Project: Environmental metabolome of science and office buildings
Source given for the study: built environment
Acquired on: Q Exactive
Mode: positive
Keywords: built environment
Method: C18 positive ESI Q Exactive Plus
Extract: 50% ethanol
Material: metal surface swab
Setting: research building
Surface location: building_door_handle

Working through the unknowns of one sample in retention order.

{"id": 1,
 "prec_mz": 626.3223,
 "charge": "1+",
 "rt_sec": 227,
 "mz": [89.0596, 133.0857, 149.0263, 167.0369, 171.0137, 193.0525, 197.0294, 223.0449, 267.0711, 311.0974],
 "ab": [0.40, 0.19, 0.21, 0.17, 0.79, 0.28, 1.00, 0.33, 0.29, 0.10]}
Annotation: Fragments with one fitting formula: 89.0596 C4H9O2+. Possible markers: 89.0596 (polyethylene glycol unit).

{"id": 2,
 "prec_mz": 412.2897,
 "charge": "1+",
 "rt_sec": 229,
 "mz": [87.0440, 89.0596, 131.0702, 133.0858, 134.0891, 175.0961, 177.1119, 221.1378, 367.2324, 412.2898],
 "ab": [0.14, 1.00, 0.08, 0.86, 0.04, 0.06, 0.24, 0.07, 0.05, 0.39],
 "annotation": ["C4H7O2+", "C4H9O2+", "C6H11O3+", "", "", "C8H15O4+", "", "C10H21O5+", "C17H35O8+ (loss of C2H7N)", "C19H42NO8+ precursor"]}
Annotation: Tentative composition C19H42NO8+.

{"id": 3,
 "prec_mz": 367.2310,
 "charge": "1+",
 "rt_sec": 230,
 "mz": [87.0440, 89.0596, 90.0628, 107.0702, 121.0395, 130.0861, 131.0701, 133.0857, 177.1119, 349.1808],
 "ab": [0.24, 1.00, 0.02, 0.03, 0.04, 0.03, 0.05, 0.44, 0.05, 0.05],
 "annotation": ["C4H7O2+", "C4H9O2+", "", "", "", "", "C6H11O3+", "", "", ""]}
Annotation: Likely formula C17H34O8 ([M+H]+, ion C17H35O8+). Class: Organooxygen compounds.
Possible structures for C17H34O8 [M+H]+ (probability): C=CCOCCOCCOCCOCCOCCOCCOCCO (0.20) | C=C(C)OCCOCCOCCOCCOCCOCCOCCO (0.10) | something else (0.70)

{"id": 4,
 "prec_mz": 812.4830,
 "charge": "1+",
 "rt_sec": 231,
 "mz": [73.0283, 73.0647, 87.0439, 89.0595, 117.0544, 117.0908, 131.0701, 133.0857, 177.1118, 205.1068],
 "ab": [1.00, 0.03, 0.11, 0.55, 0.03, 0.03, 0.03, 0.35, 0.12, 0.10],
 "annotation": ["C3H5O2+", "", "C4H7O2+", "C4H9O2+", "", "", "", "", "", "C9H17O5+"]}
Annotation: Likely formula C35H70O19 ([M+NH4]+, ion C35H74NO19+).
Possible structures for C35H70O19 [M+NH4]+ (probability): O=COCCOCCOCCOCCOCCOCCOCCOCCOCCOCCOCCOCCOCCOCCOCCOCCOCCO (in silico) (0.13) | COC(=O)COCCOCCOCCOCCOCCOCCOCCOCCOCCOCCOCCOCCOCCOCCOCCOCCO (0.09) | O=C(O)CCOCCOCCOCCOCCOCCOCCOCCOCCOCCOCCOCCOCCOCCOCCOCCOCCO (0.07) | something else (0.71)

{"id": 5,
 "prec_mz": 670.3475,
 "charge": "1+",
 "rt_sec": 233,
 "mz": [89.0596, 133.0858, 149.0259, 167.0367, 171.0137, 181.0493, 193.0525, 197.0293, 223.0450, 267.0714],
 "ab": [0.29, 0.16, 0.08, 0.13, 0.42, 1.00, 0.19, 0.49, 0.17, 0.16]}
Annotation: Fragments with one fitting formula: 89.0596 C4H9O2+. Possible markers: 89.0596 (polyethylene glycol unit).

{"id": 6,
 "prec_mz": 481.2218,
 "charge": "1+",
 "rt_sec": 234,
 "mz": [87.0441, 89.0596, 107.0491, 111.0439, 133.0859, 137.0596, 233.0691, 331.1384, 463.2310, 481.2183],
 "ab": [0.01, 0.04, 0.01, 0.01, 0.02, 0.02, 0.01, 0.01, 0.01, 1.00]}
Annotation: Fragments with one fitting formula: 111.0439 C6H7O2+, 107.0491 C7H7O+, 89.0596 C4H9O2+, 87.0441 C4H7O2+. Possible markers: 89.0596 (polyethylene glycol unit).

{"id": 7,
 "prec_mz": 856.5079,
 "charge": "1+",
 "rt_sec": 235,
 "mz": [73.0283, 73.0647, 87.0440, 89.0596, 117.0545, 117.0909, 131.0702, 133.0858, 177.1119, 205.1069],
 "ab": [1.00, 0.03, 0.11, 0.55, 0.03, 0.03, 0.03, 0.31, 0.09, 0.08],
 "annotation": ["C3H5O2+", "", "C4H7O2+", "C4H9O2+", "", "", "", "", "", "C9H17O5+"]}
Annotation: Tentative composition C37H78NO20+.
Possible structures for C37H74O20 [M+NH4]+ (probability): COC(=O)COCCOCCOCCOCCOCCOCCOCCOCCOCCOCCOCCOCCOCCOCCOCCOCCOCCO (0.27) | O=C(O)CCOCCOCCOCCOCCOCCOCCOCCOCCOCCOCCOCCOCCOCCOCCOCCOCCOCCO (0.23) | something else (0.50)

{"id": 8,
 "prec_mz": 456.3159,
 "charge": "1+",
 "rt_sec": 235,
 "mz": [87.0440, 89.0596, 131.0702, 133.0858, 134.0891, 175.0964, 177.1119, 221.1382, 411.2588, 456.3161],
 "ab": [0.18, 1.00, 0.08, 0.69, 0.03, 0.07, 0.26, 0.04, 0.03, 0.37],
 "annotation": ["C4H7O2+", "C4H9O2+", "C6H11O3+", "", "", "C8H15O4+", "", "", "", "C21H46NO9+ precursor"]}
Annotation: Tentative composition C21H46NO9+.

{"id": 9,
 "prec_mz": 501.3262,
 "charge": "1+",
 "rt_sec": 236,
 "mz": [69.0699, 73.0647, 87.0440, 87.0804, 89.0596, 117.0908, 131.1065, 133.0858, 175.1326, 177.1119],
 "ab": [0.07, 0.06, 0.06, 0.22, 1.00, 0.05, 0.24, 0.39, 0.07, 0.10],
 "annotation": ["C5H9+", "C4H9O+", "C4H7O2+", "C5H11O+", "C4H9O2+", "C6H13O2+", "C7H15O2+", "", "C9H19O3+", ""]}
Annotation: Tentative composition C23H49O11+.
Possible structures for C23H48O11 [M+H]+ (probability): CCCOCCOCCOCCOCCOCCOCCOCCOCCOCCOCCO (0.15) | CC(C)OCCOCCOCCOCCOCCOCCOCCOCCOCCOCCO (0.13) | something else (0.72)

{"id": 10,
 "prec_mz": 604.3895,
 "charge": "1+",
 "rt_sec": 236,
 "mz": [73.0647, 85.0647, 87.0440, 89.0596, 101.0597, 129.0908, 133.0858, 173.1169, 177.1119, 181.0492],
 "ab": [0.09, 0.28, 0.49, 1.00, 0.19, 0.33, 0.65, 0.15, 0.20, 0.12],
 "annotation": ["C4H9O+", "C5H9O+", "C4H7O2+", "C4H9O2+", "C5H9O2+", "C7H13O2+", "", "C9H17O3+", "", "C9H9O4+"]}
Annotation: Tentatively C=CCOCCOCCOCCOCCOCCOCCOCCOCCOCCOCCOCCOCCO (C27H54O13, [M+NH4]+). Class: Organooxygen compounds.
Possible structures for C27H54O13 [M+NH4]+ (probability): C=CCOCCOCCOCCOCCOCCOCCOCCOCCOCCOCCOCCOCCO (0.56) | something else (0.44)

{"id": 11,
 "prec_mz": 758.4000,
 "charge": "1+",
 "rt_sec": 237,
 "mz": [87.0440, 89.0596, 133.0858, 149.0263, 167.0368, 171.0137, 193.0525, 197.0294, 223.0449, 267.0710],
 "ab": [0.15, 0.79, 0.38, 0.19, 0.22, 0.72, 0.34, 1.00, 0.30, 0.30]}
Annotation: Fragments with one fitting formula: 89.0596 C4H9O2+, 87.0440 C4H7O2+. Possible markers: 89.0596 (polyethylene glycol unit).

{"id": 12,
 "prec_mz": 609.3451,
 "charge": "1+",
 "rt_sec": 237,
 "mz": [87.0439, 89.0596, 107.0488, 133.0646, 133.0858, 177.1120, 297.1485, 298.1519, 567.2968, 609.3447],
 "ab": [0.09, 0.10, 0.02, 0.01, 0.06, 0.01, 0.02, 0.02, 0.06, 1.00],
 "annotation": ["C4H7O2+", "C4H9O2+", "C7H7O+", "C9H9O+", "", "", "C19H21O3+", "", "C24H48NaO13+ (loss of C3H6)", "C27H54NaO13+ precursor"]}
Annotation: Tentatively C=CCOCCOCCOCCOCCOCCOCCOCCOCCOCCOCCOCCOCCO (C27H54O13, [M+Na]+). Class: Organooxygen compounds. This ion alone may not settle the call.

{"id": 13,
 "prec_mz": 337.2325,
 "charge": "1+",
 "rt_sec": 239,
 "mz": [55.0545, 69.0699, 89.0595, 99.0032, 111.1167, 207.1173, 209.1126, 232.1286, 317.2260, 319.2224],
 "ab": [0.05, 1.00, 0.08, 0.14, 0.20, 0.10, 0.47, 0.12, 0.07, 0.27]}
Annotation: Formula candidates: C15H33N2O6+, score 0.36. Neutral losses: H2O to 319.2224. Fragments with one fitting formula: 111.1167 C8H15+, 89.0595 C4H9O2+, 69.0699 C5H9+.

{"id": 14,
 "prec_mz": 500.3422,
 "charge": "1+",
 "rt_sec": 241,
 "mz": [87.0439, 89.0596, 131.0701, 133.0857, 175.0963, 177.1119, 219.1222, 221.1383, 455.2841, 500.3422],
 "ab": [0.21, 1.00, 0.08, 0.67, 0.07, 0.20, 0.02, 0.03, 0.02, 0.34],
 "annotation": ["C4H7O2+", "C4H9O2+", "C6H11O3+", "", "C8H15O4+", "", "", "", "", "C23H50NO10+ precursor"]}
Annotation: Tentative composition C23H50NO10+. This ion alone may not settle the call.

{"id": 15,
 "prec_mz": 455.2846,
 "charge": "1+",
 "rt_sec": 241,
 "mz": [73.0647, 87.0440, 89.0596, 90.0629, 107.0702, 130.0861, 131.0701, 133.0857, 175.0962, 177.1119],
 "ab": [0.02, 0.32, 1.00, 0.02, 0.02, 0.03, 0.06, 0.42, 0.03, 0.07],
 "annotation": ["", "C4H7O2+", "C4H9O2+", "", "", "", "C6H11O3+", "", "", ""]}
Annotation: Tentative composition C21H43O10+.

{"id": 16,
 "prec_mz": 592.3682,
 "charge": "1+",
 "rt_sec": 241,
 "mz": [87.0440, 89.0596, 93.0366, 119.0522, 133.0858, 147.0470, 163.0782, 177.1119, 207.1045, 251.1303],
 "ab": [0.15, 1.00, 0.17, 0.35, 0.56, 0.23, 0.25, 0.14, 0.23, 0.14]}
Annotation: Fragments with one fitting formula: 89.0596 C4H9O2+, 87.0440 C4H7O2+. Possible markers: 89.0596 (polyethylene glycol unit).

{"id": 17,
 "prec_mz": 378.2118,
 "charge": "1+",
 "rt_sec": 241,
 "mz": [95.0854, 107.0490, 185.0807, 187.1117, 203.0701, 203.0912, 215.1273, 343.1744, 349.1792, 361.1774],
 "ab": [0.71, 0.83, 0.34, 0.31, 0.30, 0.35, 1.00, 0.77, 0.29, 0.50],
 "annotation": ["C7H11+", "C7H7O+", "C9H13O4+", "C13H15O+", "C12H11O3+", "C9H15O5+", "C11H19O4+", "C17H27O7+ (loss of H2O + NH3)", "", ""]}
Annotation: Tentative composition C17H32NO8+.

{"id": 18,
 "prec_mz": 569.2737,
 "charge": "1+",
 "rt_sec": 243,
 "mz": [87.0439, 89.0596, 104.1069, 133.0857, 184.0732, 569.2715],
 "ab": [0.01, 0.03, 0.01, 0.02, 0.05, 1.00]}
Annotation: Fragments with one fitting formula: 104.1069 C5H14NO+, 89.0596 C4H9O2+, 87.0439 C4H7O2+. Possible markers: 89.0596 (polyethylene glycol unit).

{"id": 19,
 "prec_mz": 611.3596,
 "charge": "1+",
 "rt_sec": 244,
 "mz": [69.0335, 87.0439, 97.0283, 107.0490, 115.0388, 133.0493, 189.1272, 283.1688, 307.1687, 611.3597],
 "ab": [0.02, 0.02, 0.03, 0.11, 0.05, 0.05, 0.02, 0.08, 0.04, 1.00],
 "annotation": ["C4H5O+", "C4H7O2+", "C5H5O2+", "C7H7O+", "C5H7O3+", "C5H9O4+", "C13H17O+", "C19H23O2+", "C21H23O2+", "C27H56NaO13+ precursor"]}
Annotation: Likely formula C27H56O13 ([M+Na]+, ion C27H56NaO13+). This ion alone may not settle the call.

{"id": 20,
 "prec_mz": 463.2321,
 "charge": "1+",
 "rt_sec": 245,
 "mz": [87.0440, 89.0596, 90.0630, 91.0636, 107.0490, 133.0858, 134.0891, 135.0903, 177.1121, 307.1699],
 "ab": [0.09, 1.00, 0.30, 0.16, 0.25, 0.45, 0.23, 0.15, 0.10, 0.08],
 "annotation": ["C4H7O2+", "C4H9O2+", "", "", "C7H7O+", "", "", "", "", ""]}
Annotation: Likely formula C25H34O8 ([M+H]+, ion C25H35O8+).

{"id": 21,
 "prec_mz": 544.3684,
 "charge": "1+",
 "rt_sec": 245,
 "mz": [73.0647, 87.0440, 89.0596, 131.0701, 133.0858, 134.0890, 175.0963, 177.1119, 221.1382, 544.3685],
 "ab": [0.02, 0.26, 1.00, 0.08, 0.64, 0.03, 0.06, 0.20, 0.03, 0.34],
 "annotation": ["", "C4H7O2+", "C4H9O2+", "C6H11O3+", "", "", "C8H15O4+", "", "", "C25H54NO11+ precursor"]}
Annotation: Likely formula C25H50O11 ([M+NH4]+, ion C25H54NO11+).

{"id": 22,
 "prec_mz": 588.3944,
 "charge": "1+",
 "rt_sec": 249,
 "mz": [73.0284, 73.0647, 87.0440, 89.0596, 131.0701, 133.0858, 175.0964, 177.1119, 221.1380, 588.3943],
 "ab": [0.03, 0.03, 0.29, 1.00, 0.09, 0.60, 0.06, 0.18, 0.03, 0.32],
 "annotation": ["", "", "C4H7O2+", "C4H9O2+", "C6H11O3+", "", "C8H15O4+", "", "", "C27H58NO12+ precursor"]}
Annotation: Likely formula C27H54O12 ([M+NH4]+, ion C27H58NO12+).
Possible structures for C27H54O12 [M+NH4]+ (probability): CC(C)OCCOCCOCCOCCOCCOCCOCCOCCOCCOCC(=O)OC(C)(C)C (0.19) | something else (0.81)

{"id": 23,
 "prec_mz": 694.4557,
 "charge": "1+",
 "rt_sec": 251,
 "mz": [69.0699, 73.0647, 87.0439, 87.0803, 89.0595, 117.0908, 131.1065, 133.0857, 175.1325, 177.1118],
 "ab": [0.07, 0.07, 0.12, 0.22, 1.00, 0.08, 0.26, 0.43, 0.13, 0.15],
 "annotation": ["C5H9+", "C4H9O+", "C4H7O2+", "C5H11O+", "C4H9O2+", "C6H13O2+", "C7H15O2+", "", "C9H19O3+", ""]}
Annotation: Tentative composition C31H68NO15+.
Possible structures for C31H64O15 [M+NH4]+ (probability): CCCOCCOCCOCCOCCOCCOCCOCCOCCOCCOCCOCCOCCOCCOCCO (0.26) | something else (0.74)

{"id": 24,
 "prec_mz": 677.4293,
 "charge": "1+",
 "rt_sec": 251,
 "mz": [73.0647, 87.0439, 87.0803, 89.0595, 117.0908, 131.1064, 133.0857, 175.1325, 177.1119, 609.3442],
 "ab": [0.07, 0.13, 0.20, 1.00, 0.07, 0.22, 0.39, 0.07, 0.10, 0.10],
 "annotation": ["C4H9O+", "C4H7O2+", "C5H11O+", "C4H9O2+", "C6H13O2+", "C7H15O2+", "", "C9H19O3+", "", ""]}
Annotation: Tentative composition C31H65O15+.

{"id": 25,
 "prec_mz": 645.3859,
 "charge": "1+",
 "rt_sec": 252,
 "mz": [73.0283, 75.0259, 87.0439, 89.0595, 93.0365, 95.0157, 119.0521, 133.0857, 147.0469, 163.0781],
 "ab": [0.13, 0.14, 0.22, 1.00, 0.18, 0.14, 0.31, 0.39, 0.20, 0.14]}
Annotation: Fragments with one fitting formula: 89.0595 C4H9O2+, 87.0439 C4H7O2+, 73.0283 C3H5O2+. Possible markers: 89.0595 (polyethylene glycol unit).

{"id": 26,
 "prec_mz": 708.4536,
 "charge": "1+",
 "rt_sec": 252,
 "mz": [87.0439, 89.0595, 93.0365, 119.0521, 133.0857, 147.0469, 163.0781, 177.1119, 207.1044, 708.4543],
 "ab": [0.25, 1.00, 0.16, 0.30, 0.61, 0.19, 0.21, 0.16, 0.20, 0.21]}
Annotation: Fragments with one fitting formula: 89.0595 C4H9O2+, 87.0439 C4H7O2+. Possible markers: 89.0595 (polyethylene glycol unit).

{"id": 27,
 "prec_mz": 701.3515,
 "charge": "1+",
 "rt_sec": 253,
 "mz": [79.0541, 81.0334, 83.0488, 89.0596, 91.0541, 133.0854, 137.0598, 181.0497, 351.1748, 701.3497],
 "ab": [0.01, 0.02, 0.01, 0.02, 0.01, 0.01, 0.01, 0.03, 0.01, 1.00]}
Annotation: Formula candidates: C38H53O12+, score 0.51. Top candidate: [M+H]+ of C38H52O12. Assuming C38H53O12+: peaks explained: 351.1748 C26H23O+, 181.0497 C9H9O4+, 137.0598 C8H9O2+, 91.0541 C7H7+, 89.0596 C4H9O2+, 83.0488 C5H7O+, 81.0334 C5H5O+, 79.0541 C6H7+.

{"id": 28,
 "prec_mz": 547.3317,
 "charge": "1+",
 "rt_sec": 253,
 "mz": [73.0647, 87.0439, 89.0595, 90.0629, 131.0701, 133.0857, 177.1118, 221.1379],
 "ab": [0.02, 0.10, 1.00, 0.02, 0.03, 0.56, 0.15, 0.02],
 "annotation": ["", "C4H7O2+", "C4H9O2+", "", "", "", "", ""]}
Annotation: [M+H]+ of C24H50O13, probably dodecaethylene glycol, OCCOCCOCCOCCOCCOCCOCCOCCOCCOCCOCCOCCO. Class: Organooxygen compounds.
Possible structures for C24H50O13 [M+H]+ (probability): dodecaethylene glycol, OCCOCCOCCOCCOCCOCCOCCOCCOCCOCCOCCOCCO (0.84) | something else (0.16)

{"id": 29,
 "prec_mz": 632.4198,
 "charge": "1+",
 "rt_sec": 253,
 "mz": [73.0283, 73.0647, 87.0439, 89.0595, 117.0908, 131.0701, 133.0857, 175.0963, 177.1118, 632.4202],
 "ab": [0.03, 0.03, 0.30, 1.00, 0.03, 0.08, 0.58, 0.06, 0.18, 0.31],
 "annotation": ["", "", "C4H7O2+", "C4H9O2+", "", "C6H11O3+", "", "C8H15O4+", "", "C29H62NO13+ precursor"]}
Annotation: Likely formula C29H58O13 ([M+NH4]+, ion C29H62NO13+).
Possible structures for C29H58O13 [M+NH4]+ (probability): C=CCOCCOCCOCCOCCOCCOCCOCCOCCOCCOCCOCCOCCOCC (0.23) | something else (0.77)

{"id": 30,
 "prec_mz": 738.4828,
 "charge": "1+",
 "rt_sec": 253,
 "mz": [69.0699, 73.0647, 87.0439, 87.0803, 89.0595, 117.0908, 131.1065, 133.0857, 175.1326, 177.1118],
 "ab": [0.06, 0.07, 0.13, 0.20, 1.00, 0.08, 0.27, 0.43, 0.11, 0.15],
 "annotation": ["C5H9+", "C4H9O+", "C4H7O2+", "C5H11O+", "C4H9O2+", "C6H13O2+", "C7H15O2+", "", "C9H19O3+", ""]}
Annotation: Likely formula C33H68O16 ([M+NH4]+, ion C33H72NO16+). Class: Organooxygen compounds.
Possible structures for C33H68O16 [M+NH4]+ (probability): CCCOCCOCCOCCOCCOCCOCCOCCOCCOCCOCCOCCOCCOCCOCCOCCO (0.20) | something else (0.80)

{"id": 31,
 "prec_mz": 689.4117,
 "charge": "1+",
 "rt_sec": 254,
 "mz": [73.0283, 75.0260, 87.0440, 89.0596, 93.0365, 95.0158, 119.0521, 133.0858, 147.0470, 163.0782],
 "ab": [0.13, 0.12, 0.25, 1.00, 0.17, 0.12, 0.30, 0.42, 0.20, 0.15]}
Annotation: Fragments with one fitting formula: 89.0596 C4H9O2+, 87.0440 C4H7O2+, 73.0283 C3H5O2+. Possible markers: 89.0596 (polyethylene glycol unit).

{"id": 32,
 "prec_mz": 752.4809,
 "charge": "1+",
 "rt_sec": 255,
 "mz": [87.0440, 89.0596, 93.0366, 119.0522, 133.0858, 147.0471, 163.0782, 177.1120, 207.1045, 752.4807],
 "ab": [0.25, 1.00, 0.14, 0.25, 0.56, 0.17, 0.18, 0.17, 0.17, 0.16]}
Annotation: Fragments with one fitting formula: 89.0596 C4H9O2+, 87.0440 C4H7O2+. Possible markers: 89.0596 (polyethylene glycol unit).

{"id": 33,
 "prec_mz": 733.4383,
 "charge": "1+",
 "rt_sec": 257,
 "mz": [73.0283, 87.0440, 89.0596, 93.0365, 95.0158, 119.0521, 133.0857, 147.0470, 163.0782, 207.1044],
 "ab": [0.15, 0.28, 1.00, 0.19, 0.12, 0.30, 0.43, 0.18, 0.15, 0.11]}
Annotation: Fragments with one fitting formula: 89.0596 C4H9O2+, 87.0440 C4H7O2+, 73.0283 C3H5O2+. Possible markers: 89.0596 (polyethylene glycol unit).

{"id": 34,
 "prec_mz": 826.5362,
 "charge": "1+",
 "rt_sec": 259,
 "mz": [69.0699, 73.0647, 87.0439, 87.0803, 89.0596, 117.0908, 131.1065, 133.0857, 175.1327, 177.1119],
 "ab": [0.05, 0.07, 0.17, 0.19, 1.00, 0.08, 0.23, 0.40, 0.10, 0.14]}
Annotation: Fragments with one fitting formula: 131.1065 C7H15O2+, 117.0908 C6H13O2+, 89.0596 C4H9O2+, 87.0803 C5H11O+, 87.0439 C4H7O2+, 73.0647 C4H9O+, 69.0699 C5H9+. Possible markers: 89.0596 (polyethylene glycol unit).
